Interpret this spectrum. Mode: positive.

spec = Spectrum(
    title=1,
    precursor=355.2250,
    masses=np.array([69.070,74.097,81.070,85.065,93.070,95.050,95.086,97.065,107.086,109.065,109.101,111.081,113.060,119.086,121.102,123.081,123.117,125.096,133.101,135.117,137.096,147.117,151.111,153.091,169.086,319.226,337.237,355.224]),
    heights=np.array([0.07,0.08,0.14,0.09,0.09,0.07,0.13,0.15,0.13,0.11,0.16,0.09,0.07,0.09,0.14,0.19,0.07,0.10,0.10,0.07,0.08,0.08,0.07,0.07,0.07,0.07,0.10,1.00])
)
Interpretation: Likely formula C18H36O4 ([M+K]+, ion C18H36KO4+). This ion alone may not settle the call. Confidence 0.85. Eluted at 5.3 min.
Peak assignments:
  355.224 = precursor
  153.091 = C9H13O2+
  151.111 = C10H15O+
  147.117 = C11H15+
  137.096 = C9H13O+
  135.117 = C10H15+
  133.101 = C10H13+
  125.096 = C8H13O+
  123.117 = C9H15+
  123.081 = C8H11O+
  121.102 = C9H13+
  119.086 = C9H11+
  113.060 = C6H9O2+
  111.081 = C7H11O+
  109.101 = C8H13+
  109.065 = C7H9O+
  107.086 = C8H11+
  97.065 = C6H9O+
  95.086 = C7H11+
  95.050 = C6H7O+
  93.070 = C7H9+
  85.065 = C5H9O+
  81.070 = C6H9+
  69.070 = C5H9+

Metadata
Organism listed for the study: Cyanobacteria
MS platform: Q Exactive
Study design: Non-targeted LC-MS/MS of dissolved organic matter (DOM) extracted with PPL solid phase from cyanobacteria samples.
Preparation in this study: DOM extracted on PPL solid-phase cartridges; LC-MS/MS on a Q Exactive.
Material: dissolved organic matter PPL extract
Extract: PPL solid phase extraction
Study: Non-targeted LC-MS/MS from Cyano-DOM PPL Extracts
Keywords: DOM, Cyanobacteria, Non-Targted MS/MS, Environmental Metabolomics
